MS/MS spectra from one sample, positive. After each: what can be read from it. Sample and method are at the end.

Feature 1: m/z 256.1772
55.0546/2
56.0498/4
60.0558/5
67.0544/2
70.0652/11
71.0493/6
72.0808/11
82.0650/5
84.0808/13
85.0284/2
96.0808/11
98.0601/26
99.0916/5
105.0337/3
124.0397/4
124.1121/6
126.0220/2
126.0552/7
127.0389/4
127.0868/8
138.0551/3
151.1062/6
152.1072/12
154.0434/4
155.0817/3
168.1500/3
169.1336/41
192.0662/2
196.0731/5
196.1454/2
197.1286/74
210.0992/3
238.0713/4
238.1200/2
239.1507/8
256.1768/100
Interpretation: Tentative composition C11H22N5O2+. Confidence 0.73. RT 75 s.
Peak assignments: m/z 56.0498 C3H6N+ | m/z 70.0652 C4H8N+ | m/z 71.0493 C4H7O+ | m/z 72.0808 C4H10N+ | m/z 82.0650 C5H8N+ | m/z 84.0808 C5H10N+ | m/z 96.0808 C6H10N+ | m/z 98.0601 C5H8NO+ | m/z 99.0916 C5H11N2+ | m/z 105.0337 C7H5O+ | m/z 124.0397 C6H6NO2+ | m/z 124.1121 C8H14N+ | m/z 126.0552 C6H8NO2+ | m/z 127.0868 C6H11N2O+ | m/z 152.1072 C9H14NO+ | m/z 169.1336 C9H17N2O+ loss of C2H5N3O | m/z 197.1286 C10H17N2O2+ loss of CH5N3 | m/z 239.1507 C11H19N4O2+ loss of NH3 | m/z 256.1768 precursor

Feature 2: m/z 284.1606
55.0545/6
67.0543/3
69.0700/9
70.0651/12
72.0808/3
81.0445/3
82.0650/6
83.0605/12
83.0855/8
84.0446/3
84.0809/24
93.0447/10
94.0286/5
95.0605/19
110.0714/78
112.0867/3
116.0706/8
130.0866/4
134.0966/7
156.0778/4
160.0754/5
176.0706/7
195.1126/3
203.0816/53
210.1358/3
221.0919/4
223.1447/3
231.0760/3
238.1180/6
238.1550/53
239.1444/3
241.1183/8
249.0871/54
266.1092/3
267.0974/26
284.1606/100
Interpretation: Ion C13H22N3O4+, likely [M+H]+ of C13H21N3O4; structure open. Confidence 0.76. RT 109 s.
Peak assignments: m/z 55.0545 C4H7+ | m/z 69.0700 C5H9+ | m/z 70.0651 C4H8N+ | m/z 82.0650 C5H8N+ | m/z 83.0605 C4H7N2+ | m/z 83.0855 C6H11+ | m/z 84.0809 C5H10N+ | m/z 93.0447 C5H5N2+ | m/z 94.0286 C5H4NO+ | m/z 95.0605 C5H7N2+ | m/z 110.0714 C5H8N3+ | m/z 116.0706 C5H10NO2+ | m/z 130.0866 C6H12NO2+ | m/z 134.0966 C9H12N+ | m/z 156.0778 C6H10N3O2+ | m/z 160.0754 C10H10NO+ | m/z 176.0706 C10H10NO2+ | m/z 203.0816 C11H11N2O2+ loss of C2H11NO2 | m/z 221.0919 C11H13N2O3+ loss of C2H9NO | m/z 223.1447 C12H19N2O2+ loss of CH3NO2 | m/z 238.1180 C11H16N3O3+ loss of C2H6O | m/z 238.1550 C12H20N3O2+ loss of CH2O2 | m/z 241.1183 C11H17N2O4+ loss of C2H5N | m/z 284.1606 precursor

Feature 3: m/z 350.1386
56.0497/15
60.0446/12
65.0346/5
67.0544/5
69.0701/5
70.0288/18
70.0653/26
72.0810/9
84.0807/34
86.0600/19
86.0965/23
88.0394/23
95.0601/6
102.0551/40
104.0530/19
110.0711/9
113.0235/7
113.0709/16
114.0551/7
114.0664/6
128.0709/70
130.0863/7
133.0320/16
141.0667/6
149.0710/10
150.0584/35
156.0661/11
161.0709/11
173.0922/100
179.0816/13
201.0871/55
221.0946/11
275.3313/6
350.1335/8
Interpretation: [M+H]+ of C13H23N3O6S; a weak lead is Glu-Ala-Met, CSCCC(NC(=O)C(C)NC(=O)C(N)CCC(=O)O)C(=O)O or something close to it. Confidence 0.50. RT 134 s.
Peak assignments: m/z 56.0497 C3H6N+ | m/z 60.0446 C2H6NO+ | m/z 67.0544 C5H7+ | m/z 69.0701 C5H9+ | m/z 70.0288 C3H4NO+ | m/z 70.0653 C4H8N+ | m/z 72.0810 C4H10N+ | m/z 84.0807 C5H10N+ | m/z 86.0600 C4H8NO+ | m/z 86.0965 C5H12N+ | m/z 88.0394 C3H6NO2+ | m/z 95.0601 C5H7N2+ | m/z 102.0551 C4H8NO2+ | m/z 104.0530 C4H10NS+ | m/z 110.0711 C5H8N3+ | m/z 113.0235 C5H5O3+ | m/z 113.0709 C5H9N2O+ | m/z 114.0551 C5H8NO2+ | m/z 114.0664 C4H8N3O+ | m/z 128.0709 C6H10NO2+ | m/z 130.0863 C6H12NO2+ | m/z 133.0320 C5H9O2S+ | m/z 141.0667 C6H9N2O2+ | m/z 149.0710 C8H9N2O+ | m/z 150.0584 C5H12NO2S+ | m/z 156.0661 C7H10NO3+ | m/z 161.0709 C9H9N2O+ | m/z 173.0922 C7H13N2O3+ | m/z 179.0816 C9H11N2O2+ | m/z 201.0871 C8H13N2O4+ | m/z 221.0946 C8H17N2O3S+

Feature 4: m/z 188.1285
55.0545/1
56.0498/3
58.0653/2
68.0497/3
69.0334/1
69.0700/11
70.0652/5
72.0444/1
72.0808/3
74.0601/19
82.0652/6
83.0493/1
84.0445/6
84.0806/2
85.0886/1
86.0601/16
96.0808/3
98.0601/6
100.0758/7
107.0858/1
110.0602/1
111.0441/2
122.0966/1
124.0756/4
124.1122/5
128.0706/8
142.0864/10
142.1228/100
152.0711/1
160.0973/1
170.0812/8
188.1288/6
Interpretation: Likely 4-methyl-2-(2-oxopropylamino)pentanoic acid, CC(=O)CNC(CC(C)C)C(=O)O or a close isomer (C9H17NO3, [M+H]+). Confidence 0.74. RT 74 s.
Peak assignments: m/z 69.0700 C5H9+ | m/z 70.0652 C4H8N+ | m/z 74.0601 C3H8NO+ | m/z 82.0652 C5H8N+ | m/z 84.0445 C4H6NO+ | m/z 86.0601 C4H8NO+ | m/z 98.0601 C5H8NO+ loss of C4H10O2 | m/z 100.0758 C5H10NO+ loss of C4H8O2 | m/z 124.1122 C8H14N+ loss of CH2O2 + H2O | m/z 128.0706 C6H10NO2+ loss of C3H8O | m/z 142.0864 C7H12NO2+ loss of C2H6O | m/z 142.1228 C8H16NO+ loss of CH2O2 | m/z 188.1288 precursor
Structure candidates for C9H17NO3 [M+H]+, most likely first: 4-methyl-2-(2-oxopropylamino)pentanoic acid, CC(=O)CNC(CC(C)C)C(=O)O (0.74) | CC(C)CC(NC(C)C=O)C(=O)O (0.06) | something else (0.20)

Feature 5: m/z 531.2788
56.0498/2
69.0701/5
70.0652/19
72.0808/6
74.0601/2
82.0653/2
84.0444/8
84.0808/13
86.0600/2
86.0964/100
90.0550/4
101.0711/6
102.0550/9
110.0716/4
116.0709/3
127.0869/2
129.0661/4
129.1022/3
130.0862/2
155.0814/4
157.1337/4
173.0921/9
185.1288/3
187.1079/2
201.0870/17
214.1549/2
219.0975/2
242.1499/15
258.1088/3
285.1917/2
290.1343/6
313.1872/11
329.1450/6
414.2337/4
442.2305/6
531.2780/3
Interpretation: By mass alone: 102.0550 C4H8NO2+, 101.0711 C4H9N2O+, 86.0964 C5H12N+, 84.0808 C5H10N+, 72.0808 C4H10N+, 70.0652 C4H8N+. Possible markers: 86.0964 (leucine or isoleucine immonium), 70.0652 (proline immonium). RT 194 s.

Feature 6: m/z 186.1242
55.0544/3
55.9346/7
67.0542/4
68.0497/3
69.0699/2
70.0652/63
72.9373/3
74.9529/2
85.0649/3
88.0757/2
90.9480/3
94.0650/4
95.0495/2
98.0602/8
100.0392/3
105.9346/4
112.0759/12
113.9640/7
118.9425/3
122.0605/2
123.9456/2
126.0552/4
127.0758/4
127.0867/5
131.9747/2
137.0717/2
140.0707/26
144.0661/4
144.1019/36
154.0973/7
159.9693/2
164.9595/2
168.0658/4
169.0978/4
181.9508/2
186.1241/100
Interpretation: Tentative composition C8H16N3O2+. Confidence 0.57. RT 111 s.
Peak assignments: m/z 55.0544 C4H7+ | m/z 67.0542 C5H7+ | m/z 68.0497 C4H6N+ | m/z 70.0652 C4H8N+ | m/z 85.0649 C5H9O+ | m/z 94.0650 C6H8N+ loss of C2H8N2O2 | m/z 98.0602 C5H8NO+ loss of C3H8N2O | m/z 100.0392 C4H6NO2+ loss of C4H10N2 | m/z 112.0759 C6H10NO+ loss of C2H6N2O | m/z 126.0552 C6H8NO2+ loss of C2H8N2 | m/z 127.0758 C7H11O2+ loss of CH5N3 | m/z 127.0867 C6H11N2O+ loss of C2H5NO | m/z 140.0707 C7H10NO2+ loss of CH6N2 | m/z 144.1019 C7H14NO2+ loss of CH2N2 | m/z 154.0973 C7H12N3O+ loss of CH4O | m/z 169.0978 C8H13N2O2+ loss of NH3 | m/z 186.1241 precursor

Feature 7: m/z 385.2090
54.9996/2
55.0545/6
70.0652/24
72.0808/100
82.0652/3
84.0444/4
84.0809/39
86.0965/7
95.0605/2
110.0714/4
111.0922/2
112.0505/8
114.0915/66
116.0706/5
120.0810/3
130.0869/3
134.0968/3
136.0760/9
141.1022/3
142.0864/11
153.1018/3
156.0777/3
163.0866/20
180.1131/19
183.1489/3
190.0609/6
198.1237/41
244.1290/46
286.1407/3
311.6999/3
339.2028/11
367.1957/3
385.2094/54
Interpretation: Tentative formulas, best first: C17H29N4O6+, score 0.35. Losses from the precursor: CH2O2 to 339.2028. By mass alone: 86.0965 C5H12N+, 84.0809 C5H10N+, 72.0808 C4H10N+, 70.0652 C4H8N+, 55.0545 C4H7+. Possible markers: 84.0809 (lysine or pipecolate immonium), 70.0652 (proline immonium). RT 163 s.

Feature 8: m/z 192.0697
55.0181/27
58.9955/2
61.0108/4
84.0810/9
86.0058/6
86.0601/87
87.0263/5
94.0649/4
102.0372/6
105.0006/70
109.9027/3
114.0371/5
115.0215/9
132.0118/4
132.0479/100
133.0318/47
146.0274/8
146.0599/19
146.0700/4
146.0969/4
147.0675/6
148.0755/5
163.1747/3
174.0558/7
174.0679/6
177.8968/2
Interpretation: Likely 3-(2-acetamidoethylsulfanyl)propanoic acid, CC(=O)NCCSCCC(=O)O (C7H13NO3S, [M+H]+). Confidence 0.72. RT 146 s.
Peak assignments: m/z 55.0181 C3H3O+ | m/z 84.0810 C5H10N+ | m/z 86.0058 C3H4NS+ | m/z 86.0601 C4H8NO+ | m/z 87.0263 C4H7S+ | m/z 102.0372 C4H8NS+ loss of C3H6O3 | m/z 105.0006 C3H5O2S+ loss of C4H9NO | m/z 114.0371 C5H8NS+ loss of C2H6O3 | m/z 115.0215 C5H7OS+ loss of C2H7NO2 | m/z 132.0118 C4H6NO2S+ loss of C3H8O | m/z 132.0479 C5H10NOS+ loss of C2H4O2 | m/z 133.0318 C5H9O2S+ loss of C2H5NO | m/z 146.0274 C5H8NO2S+ loss of C2H6O
Structure candidates for C7H13NO3S [M+H]+, most likely first: 3-(2-acetamidoethylsulfanyl)propanoic acid, CC(=O)NCCSCCC(=O)O (0.72) | something else (0.28)

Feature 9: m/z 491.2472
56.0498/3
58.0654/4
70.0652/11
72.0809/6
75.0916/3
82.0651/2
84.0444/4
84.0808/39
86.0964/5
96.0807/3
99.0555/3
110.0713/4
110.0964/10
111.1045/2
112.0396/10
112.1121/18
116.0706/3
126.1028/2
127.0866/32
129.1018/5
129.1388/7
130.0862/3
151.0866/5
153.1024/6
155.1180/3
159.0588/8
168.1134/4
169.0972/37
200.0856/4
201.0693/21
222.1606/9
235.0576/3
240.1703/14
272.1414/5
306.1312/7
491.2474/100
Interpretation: By mass alone: 129.1388 C7H17N2+, 116.0706 C5H10NO2+, 112.1121 C7H14N+, 86.0964 C5H12N+, 84.0808 C5H10N+, 75.0916 C3H11N2+, 72.0809 C4H10N+, 70.0652 C4H8N+, 58.0654 C3H8N+, 56.0498 C3H6N+. Possible markers: 84.0808 (lysine or pipecolate immonium), 70.0652 (proline immonium). RT 66 s.

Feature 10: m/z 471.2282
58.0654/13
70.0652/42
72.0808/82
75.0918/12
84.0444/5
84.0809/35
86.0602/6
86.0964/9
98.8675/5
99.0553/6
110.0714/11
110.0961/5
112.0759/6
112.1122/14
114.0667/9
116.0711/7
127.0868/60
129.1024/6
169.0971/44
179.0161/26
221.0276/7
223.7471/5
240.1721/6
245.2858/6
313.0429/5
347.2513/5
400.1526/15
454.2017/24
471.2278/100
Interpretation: Tentative formulas, best first: C29H31N2O4+, score 0.31; C17H35N4O11+, score 0.24. Losses from the precursor: NH3 to 454.2017. By mass alone: 116.0711 C5H10NO2+, 112.1122 C7H14N+, 86.0964 C5H12N+, 86.0602 C4H8NO+, 84.0809 C5H10N+, 75.0918 C3H11N2+, 72.0808 C4H10N+, 70.0652 C4H8N+, 58.0654 C3H8N+. Possible markers: 84.0809 (lysine or pipecolate immonium), 70.0652 (proline immonium). RT 159 s.

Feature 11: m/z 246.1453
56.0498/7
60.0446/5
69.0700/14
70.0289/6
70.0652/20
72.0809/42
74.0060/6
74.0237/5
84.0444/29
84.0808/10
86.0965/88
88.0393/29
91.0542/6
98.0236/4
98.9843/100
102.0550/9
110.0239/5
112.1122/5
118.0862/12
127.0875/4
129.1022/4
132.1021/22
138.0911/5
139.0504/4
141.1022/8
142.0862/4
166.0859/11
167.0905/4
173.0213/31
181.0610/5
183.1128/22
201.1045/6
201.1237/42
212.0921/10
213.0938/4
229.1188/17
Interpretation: Tentative composition C10H20N3O4+. Possibly formed in the source. Confidence 0.84. RT 110 s.
Peak assignments: m/z 56.0498 C3H6N+ | m/z 60.0446 C2H6NO+ | m/z 69.0700 C5H9+ | m/z 70.0289 C3H4NO+ | m/z 70.0652 C4H8N+ | m/z 72.0809 C4H10N+ | m/z 74.0237 C2H4NO2+ | m/z 84.0444 C4H6NO+ | m/z 84.0808 C5H10N+ | m/z 86.0965 C5H12N+ | m/z 88.0393 C3H6NO2+ | m/z 91.0542 C7H7+ | m/z 102.0550 C4H8NO2+ | m/z 110.0239 C5H4NO2+ | m/z 112.1122 C7H14N+ | m/z 118.0862 C5H12NO2+ | m/z 132.1021 C6H14NO2+ | m/z 138.0911 C8H12NO+ | m/z 141.1022 C7H13N2O+ | m/z 166.0859 C9H12NO2+ loss of CH8N2O2 | m/z 183.1128 C9H15N2O2+ loss of CH5NO2 | m/z 201.1237 C9H17N2O3+ loss of CH3NO | m/z 229.1188 C10H17N2O4+ loss of NH3

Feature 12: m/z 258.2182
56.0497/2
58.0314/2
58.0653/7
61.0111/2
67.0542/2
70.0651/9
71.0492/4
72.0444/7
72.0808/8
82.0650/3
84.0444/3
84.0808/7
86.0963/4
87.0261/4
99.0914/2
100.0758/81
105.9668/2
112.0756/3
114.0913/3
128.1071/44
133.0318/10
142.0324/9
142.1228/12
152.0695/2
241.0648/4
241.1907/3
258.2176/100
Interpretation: Ion C13H28N3O2+, likely [M+H]+ of C13H27N3O2; structure open. Confidence 0.83. RT 124 s.
Peak assignments: m/z 58.0653 C3H8N+ | m/z 70.0651 C4H8N+ | m/z 71.0492 C4H7O+ | m/z 72.0444 C3H6NO+ | m/z 72.0808 C4H10N+ | m/z 84.0808 C5H10N+ | m/z 86.0963 C5H12N+ | m/z 100.0758 C5H10NO+ | m/z 114.0913 C6H12NO+ | m/z 128.1071 C7H14NO+ | m/z 142.1228 C8H16NO+ | m/z 258.2176 precursor
Structure candidates for C13H27N3O2 [M+H]+, most likely first: CCCC(=O)NCCCCNCCCNC(C)=O (in silico) (0.12) | CCCC(=O)NCCCNCCCCNC(C)=O (in silico) (0.07) | something else (0.81)

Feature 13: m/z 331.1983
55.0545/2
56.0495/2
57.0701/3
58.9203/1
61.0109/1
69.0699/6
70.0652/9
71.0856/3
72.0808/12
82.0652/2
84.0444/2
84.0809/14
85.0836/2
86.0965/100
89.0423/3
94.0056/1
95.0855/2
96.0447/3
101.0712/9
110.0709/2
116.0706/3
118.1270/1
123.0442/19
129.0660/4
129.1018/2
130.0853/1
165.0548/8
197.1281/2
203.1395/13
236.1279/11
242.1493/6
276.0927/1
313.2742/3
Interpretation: By mass alone: 101.0712 C4H9N2O+, 86.0965 C5H12N+, 84.0809 C5H10N+, 72.0808 C4H10N+, 70.0652 C4H8N+, 69.0699 C5H9+. Possible markers: 86.0965 (leucine or isoleucine immonium). RT 164 s.

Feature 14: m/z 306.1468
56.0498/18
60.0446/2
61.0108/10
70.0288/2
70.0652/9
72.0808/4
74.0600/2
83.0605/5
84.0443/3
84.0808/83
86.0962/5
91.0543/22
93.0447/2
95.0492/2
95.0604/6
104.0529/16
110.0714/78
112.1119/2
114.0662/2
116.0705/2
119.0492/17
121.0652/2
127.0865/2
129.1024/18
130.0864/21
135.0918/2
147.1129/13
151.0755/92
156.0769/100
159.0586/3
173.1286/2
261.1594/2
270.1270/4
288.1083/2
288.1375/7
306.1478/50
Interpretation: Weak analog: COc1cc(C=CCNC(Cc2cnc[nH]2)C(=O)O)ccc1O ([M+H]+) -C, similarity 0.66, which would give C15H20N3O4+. Tentative formulas, best first: C12H24N3O4S+, score 0.24; C15H20N3O4+, score 0.09. By mass alone: 86.0962 C5H12N+, 84.0808 C5H10N+, 70.0652 C4H8N+, 56.0498 C3H6N+. Possible markers: 84.0808 (lysine or pipecolate immonium). RT 69 s.

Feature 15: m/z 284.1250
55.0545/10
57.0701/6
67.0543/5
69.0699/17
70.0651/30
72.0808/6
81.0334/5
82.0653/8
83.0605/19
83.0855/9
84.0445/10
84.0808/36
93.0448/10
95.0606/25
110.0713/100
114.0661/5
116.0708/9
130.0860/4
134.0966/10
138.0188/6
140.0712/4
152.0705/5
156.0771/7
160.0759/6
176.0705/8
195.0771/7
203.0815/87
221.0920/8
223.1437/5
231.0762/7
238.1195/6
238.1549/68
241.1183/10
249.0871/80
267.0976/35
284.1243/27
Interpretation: Tentative composition C12H18N3O5+. Confidence 0.74. RT 112 s.
Peak assignments: m/z 55.0545 C4H7+ | m/z 57.0701 C4H9+ | m/z 67.0543 C5H7+ | m/z 69.0699 C5H9+ | m/z 70.0651 C4H8N+ | m/z 72.0808 C4H10N+ | m/z 81.0334 C5H5O+ | m/z 82.0653 C5H8N+ | m/z 83.0605 C4H7N2+ | m/z 83.0855 C6H11+ | m/z 84.0445 C4H6NO+ | m/z 84.0808 C5H10N+ | m/z 93.0448 C5H5N2+ | m/z 95.0606 C5H7N2+ | m/z 110.0713 C5H8N3+ | m/z 114.0661 C4H8N3O+ | m/z 116.0708 C5H10NO2+ | m/z 130.0860 C6H12NO2+ | m/z 134.0966 C9H12N+ | m/z 138.0188 C6H4NO3+ | m/z 140.0712 C7H10NO2+ | m/z 152.0705 C8H10NO2+ | m/z 156.0771 C6H10N3O2+ | m/z 160.0759 C10H10NO+ | m/z 176.0705 C10H10NO2+ | m/z 195.0771 C9H11N2O3+ loss of C3H7NO2 | m/z 203.0815 C11H11N2O2+ loss of CH7NO3 | m/z 221.0920 C11H13N2O3+ loss of CH5NO2 | m/z 231.0762 C12H11N2O3+ loss of 2 H2O + NH3 | m/z 238.1195 C11H16N3O3+ loss of CH2O2 | m/z 241.1183 C11H17N2O4+ loss of HNCO | m/z 249.0871 C12H13N2O4+ loss of H2O + NH3 | m/z 267.0976 C12H15N2O5+ loss of NH3 | m/z 284.1243 precursor

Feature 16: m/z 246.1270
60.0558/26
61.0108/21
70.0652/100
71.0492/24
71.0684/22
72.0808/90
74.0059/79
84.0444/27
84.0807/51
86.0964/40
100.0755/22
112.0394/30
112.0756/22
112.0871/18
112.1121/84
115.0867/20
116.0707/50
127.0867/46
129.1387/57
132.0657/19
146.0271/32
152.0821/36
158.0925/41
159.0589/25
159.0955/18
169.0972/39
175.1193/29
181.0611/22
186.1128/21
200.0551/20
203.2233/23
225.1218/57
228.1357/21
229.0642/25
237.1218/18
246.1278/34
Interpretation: Tentative formulas, best first: C10H20N3O2S+, score 0.13. By mass alone: 129.1387 C7H17N2+, 116.0707 C5H10NO2+, 115.0867 C5H11N2O+, 112.1121 C7H14N+, 86.0964 C5H12N+, 84.0807 C5H10N+, 72.0808 C4H10N+, 70.0652 C4H8N+. Possible markers: 86.0964 (leucine or isoleucine immonium), 84.0807 (lysine or pipecolate immonium), 70.0652 (proline immonium). RT 73 s.

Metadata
Organism or sample type: Mus musculus
Mass spectrometer: Q Exactive
Sample metadata: strain: C57BL/6J; method: Q Exactive; material: feces
Dataset: Hyperglycemic Gut Antibiotic Resilience
Tags: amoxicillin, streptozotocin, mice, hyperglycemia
